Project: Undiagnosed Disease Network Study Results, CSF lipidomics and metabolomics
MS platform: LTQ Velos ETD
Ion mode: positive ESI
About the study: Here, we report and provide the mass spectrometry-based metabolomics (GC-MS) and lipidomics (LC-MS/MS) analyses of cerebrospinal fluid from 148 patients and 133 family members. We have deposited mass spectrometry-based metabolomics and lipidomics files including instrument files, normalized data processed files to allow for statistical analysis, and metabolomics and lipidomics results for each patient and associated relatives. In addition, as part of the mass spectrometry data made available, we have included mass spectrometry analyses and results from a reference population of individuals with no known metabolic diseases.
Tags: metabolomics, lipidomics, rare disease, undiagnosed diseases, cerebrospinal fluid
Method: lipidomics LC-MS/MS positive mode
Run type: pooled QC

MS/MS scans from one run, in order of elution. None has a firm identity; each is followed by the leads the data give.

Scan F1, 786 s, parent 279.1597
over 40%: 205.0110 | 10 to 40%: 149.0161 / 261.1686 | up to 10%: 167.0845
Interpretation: Composition C16H23O4+; not identified further. This scan alone may not settle the call. Some main peaks are unassigned, so the spectrum may be mixed.

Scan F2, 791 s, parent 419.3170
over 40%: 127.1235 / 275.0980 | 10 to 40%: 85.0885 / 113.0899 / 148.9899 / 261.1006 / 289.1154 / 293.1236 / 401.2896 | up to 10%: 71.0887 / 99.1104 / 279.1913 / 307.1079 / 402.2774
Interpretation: Composition C26H43O4+; not identified further. This scan alone may not settle the call. Some main peaks are unassigned, so the spectrum may be mixed.

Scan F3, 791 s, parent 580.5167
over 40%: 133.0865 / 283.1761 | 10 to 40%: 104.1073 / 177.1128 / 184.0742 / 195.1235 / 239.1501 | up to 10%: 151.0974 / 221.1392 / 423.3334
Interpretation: Ion C32H70NO7+, likely [M+NH4]+ of C32H66O7; structure open. Likely class: Organooxygen compounds. Estimated probability 0.74.
Candidates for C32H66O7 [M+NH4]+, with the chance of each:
  0.28 CCCCCCCCCCOCCOCCOCCOCCOCCOCCOCCCCCCCCCC
  0.06 CCCCCCCCCCCCCCCCCCCCOCCOCCOCCOCCOCCOCCO (in silico)
  0.66 none of these
Annotated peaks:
  195.1235 C8H19O5+
  239.1501 C10H23O6+
  283.1761 C12H27O7+

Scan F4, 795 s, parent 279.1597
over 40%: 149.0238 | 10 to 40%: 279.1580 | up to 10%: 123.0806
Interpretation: [M+H]+ of C16H22O4; a weak lead is Dibutyl phthalate, CCCCOC(=O)c1ccccc1C(=O)OCCCC or something close to it. Likely class: Benzene and substituted derivatives. Estimated probability 0.51.
Candidates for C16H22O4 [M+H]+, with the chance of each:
  0.51 Dibutyl phthalate, CCCCOC(=O)c1ccccc1C(=O)OCCCC
  0.07 Diisobutyl phthalate, CC(C)COC(=O)c1ccccc1C(=O)OCC(C)C
  0.05 MEHP, CCCCC(CC)COC(=O)c1ccccc1C(=O)O
  0.37 none of these
Annotated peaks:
  149.0238 C8H5O3+ (C8H18O lost)
  279.1580 precursor

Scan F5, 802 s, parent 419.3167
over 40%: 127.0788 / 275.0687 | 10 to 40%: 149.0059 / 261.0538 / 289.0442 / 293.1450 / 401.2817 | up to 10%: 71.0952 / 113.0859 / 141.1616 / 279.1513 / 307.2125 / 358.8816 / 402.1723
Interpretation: Composition C26H43O4+; not identified further. This scan alone may not settle the call. Some main peaks are unassigned, so the spectrum may be mixed.

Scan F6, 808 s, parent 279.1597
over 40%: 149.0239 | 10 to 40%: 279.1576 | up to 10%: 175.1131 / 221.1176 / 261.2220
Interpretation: [M+H]+ of C16H22O4; a weak lead is Dibutyl phthalate, CCCCOC(=O)c1ccccc1C(=O)OCCCC or something close to it. Likely class: Benzene and substituted derivatives. Estimated probability 0.50.
Candidates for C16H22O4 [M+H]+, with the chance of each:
  0.50 Dibutyl phthalate, CCCCOC(=O)c1ccccc1C(=O)OCCCC
  0.07 Diisobutyl phthalate, CC(C)COC(=O)c1ccccc1C(=O)OCC(C)C
  0.05 MEHP, CCCCC(CC)COC(=O)c1ccccc1C(=O)O
  0.38 none of these
Annotated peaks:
  149.0239 C8H5O3+ (C8H18O lost)
  279.1576 precursor

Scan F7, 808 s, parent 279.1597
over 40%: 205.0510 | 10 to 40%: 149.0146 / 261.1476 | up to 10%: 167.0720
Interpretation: Composition C16H23O4+; not identified further. This scan alone may not settle the call. Some main peaks are unassigned, so the spectrum may be mixed.

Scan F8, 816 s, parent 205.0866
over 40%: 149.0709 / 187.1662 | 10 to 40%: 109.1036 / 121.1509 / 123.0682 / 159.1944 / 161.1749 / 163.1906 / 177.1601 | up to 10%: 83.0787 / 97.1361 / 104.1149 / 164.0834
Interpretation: Tentative composition C12H13O3+. This scan alone may not settle the call. Some main peaks are unassigned, so the spectrum may be mixed.

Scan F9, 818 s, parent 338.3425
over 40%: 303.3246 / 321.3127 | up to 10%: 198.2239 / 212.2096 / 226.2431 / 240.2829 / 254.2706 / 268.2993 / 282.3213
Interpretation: Tentative composition C22H44NO+.

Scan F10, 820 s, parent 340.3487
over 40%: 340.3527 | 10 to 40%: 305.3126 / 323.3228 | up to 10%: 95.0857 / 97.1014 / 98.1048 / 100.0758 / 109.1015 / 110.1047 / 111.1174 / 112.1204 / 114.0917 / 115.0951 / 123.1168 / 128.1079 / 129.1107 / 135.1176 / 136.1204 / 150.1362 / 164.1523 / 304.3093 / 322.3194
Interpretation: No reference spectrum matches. No confident formula. Precursor loses NH3 to 323.3228, H2O + NH3 to 305.3126. Fragments with one fitting formula: 135.1176 C10H15+, 128.1079 C7H14NO+, 123.1168 C9H15+, 114.0917 C6H12NO+, 111.1174 C8H15+, 109.1015 C8H13+, 100.0758 C5H10NO+, 97.1014 C7H13+, 95.0857 C7H11+.

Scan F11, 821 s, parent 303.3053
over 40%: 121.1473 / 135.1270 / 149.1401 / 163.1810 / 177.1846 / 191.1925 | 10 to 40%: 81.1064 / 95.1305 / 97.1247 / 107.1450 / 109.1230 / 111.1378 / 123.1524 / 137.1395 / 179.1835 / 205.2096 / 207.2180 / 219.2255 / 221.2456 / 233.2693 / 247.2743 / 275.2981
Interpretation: Composition C22H39+; not identified further. This scan alone may not settle the call.

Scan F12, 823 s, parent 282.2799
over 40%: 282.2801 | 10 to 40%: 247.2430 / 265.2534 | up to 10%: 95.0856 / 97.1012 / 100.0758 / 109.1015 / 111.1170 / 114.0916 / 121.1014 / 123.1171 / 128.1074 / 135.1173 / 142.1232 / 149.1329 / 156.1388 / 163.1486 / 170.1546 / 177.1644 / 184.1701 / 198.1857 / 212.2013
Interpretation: Tentatively the lipid FA 18:1 amide (C18H35NO, [M+H]+). Estimated probability 0.61.
Annotated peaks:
  95.0856 C7H11+ (C11H25NO lost)
  97.1012 C7H13+ (C11H23NO lost)
  100.0758 C5H10NO+ (C13H26 lost)
  109.1015 C8H13+ (C10H23NO lost)
  111.1170 C8H15+ (C10H21NO lost)
  114.0916 C6H12NO+ (C12H24 lost)
  121.1014 C9H13+ (C9H23NO lost)
  123.1171 C9H15+ (C9H21NO lost)
  128.1074 C7H14NO+ (C11H22 lost)
  135.1173 C10H15+ (C8H21NO lost)
  142.1232 C8H16NO+ (C10H20 lost)
  149.1329 C11H17+ (C7H19NO lost)
  156.1388 C9H18NO+ (C9H18 lost)
  170.1546 C10H20NO+ (C8H16 lost)
  184.1701 C11H22NO+ (C7H14 lost)
  198.1857 C12H24NO+ (C6H12 lost)
  212.2013 C13H26NO+ (C5H10 lost)
  247.2430 C18H31+ (H2O + NH3 lost)
  265.2534 C18H33O+ (NH3 lost)
  282.2801 precursor

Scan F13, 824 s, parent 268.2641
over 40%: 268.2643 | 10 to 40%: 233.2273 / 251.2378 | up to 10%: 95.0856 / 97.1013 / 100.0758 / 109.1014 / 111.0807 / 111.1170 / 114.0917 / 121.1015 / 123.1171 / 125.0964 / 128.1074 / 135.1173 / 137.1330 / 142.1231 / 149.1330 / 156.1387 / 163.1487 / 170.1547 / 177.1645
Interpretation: Likely the lipid FA 17:1 amide (C17H33NO, [M+H]+). Estimated probability 0.81.
Annotated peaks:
  95.0856 C7H11+ (C10H23NO lost)
  97.1013 C7H13+ (C10H21NO lost)
  100.0758 C5H10NO+ (C12H24 lost)
  109.1014 C8H13+ (C9H21NO lost)
  111.0807 C7H11O+ (C10H23N lost)
  111.1170 C8H15+ (C9H19NO lost)
  114.0917 C6H12NO+ (C11H22 lost)
  121.1015 C9H13+ (C8H21NO lost)
  123.1171 C9H15+ (C8H19NO lost)
  125.0964 C8H13O+ (C9H21N lost)
  128.1074 C7H14NO+ (C10H20 lost)
  135.1173 C10H15+ (C7H19NO lost)
  137.1330 C10H17+ (C7H17NO lost)
  142.1231 C8H16NO+ (C9H18 lost)
  156.1387 C9H18NO+ (C8H16 lost)
  170.1547 C10H20NO+ (C7H14 lost)
  233.2273 C17H29+ (H2O + NH3 lost)
  251.2378 C17H31O+ (NH3 lost)
  268.2643 precursor

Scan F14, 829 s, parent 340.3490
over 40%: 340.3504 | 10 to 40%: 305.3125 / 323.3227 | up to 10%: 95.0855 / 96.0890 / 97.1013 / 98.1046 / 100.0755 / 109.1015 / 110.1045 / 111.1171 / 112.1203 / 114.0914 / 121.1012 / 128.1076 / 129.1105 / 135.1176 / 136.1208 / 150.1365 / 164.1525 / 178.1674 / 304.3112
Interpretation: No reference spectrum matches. No confident formula. Precursor loses NH3 to 323.3227, H2O + NH3 to 305.3125. Fragments with one fitting formula: 135.1176 C10H15+, 128.1076 C7H14NO+, 121.1012 C9H13+, 114.0914 C6H12NO+, 111.1171 C8H15+, 109.1015 C8H13+, 100.0755 C5H10NO+, 97.1013 C7H13+, 95.0855 C7H11+.

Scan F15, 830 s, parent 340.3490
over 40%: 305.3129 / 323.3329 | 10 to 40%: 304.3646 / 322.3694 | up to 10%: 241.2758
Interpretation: Tentative composition C22H44NO+. What was isolated is the M+2 isotope of that ion.

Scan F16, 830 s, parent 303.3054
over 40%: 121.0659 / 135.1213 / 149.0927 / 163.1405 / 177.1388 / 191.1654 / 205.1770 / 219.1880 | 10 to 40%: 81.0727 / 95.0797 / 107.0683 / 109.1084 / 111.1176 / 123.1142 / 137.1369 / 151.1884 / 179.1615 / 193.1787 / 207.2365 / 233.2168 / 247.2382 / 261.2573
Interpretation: Composition C22H39+; not identified further. This scan alone may not settle the call.

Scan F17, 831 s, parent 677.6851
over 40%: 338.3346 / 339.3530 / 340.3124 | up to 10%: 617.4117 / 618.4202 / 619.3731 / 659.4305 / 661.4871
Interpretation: Tentative composition C44H87N2O2+. What was isolated is the M+2 isotope of that ion.

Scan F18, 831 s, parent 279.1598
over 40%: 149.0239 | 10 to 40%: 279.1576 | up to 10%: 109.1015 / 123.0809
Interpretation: [M+H]+ of C16H22O4; a weak lead is Dibutyl phthalate, CCCCOC(=O)c1ccccc1C(=O)OCCCC or something close to it. Likely class: Benzene and substituted derivatives. Estimated probability 0.50.
Candidates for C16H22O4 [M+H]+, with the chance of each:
  0.50 Dibutyl phthalate, CCCCOC(=O)c1ccccc1C(=O)OCCCC
  0.07 Diisobutyl phthalate, CC(C)COC(=O)c1ccccc1C(=O)OCC(C)C
  0.05 MEHP, CCCCC(CC)COC(=O)c1ccccc1C(=O)O
  0.38 none of these
Annotated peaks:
  109.1015 C8H13+ (C8H10O4 lost)
  149.0239 C8H5O3+ (C8H18O lost)
  279.1576 precursor

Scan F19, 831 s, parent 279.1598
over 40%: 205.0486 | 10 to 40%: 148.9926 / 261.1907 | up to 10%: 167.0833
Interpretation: Composition C16H23O4+; not identified further. This scan alone may not settle the call. Some main peaks are unassigned, so the spectrum may be mixed.

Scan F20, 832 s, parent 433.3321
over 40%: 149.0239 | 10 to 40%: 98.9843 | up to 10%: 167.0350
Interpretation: Ion C27H45O4+, likely [M+H]+ of C27H44O4; structure open. Likely class: Benzene and substituted derivatives. Estimated probability 0.75.
Candidates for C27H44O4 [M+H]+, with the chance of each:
  0.10 2-O-decyl 1-O-nonyl benzene-1,2-dicarboxylate, CCCCCCCCCCOC(=O)c1ccccc1C(=O)OCCCCCCCCC
  0.90 none of these
Annotated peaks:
  149.0239 C8H5O3+

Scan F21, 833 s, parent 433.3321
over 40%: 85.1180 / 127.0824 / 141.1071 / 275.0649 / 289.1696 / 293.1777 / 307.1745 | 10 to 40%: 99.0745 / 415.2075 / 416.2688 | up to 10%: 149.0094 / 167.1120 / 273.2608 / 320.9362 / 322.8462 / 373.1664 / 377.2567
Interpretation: Tentative composition C27H45O4+. This scan alone may not settle the call. Some main peaks are unassigned, so the spectrum may be mixed.

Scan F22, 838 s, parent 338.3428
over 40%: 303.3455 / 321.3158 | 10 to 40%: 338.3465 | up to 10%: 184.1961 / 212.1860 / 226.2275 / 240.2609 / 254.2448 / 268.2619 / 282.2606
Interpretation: Tentative composition C22H44NO+. Estimated probability 0.86.
Annotated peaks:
  321.3158 C22H41O+ (NH3 lost)
  338.3465 precursor
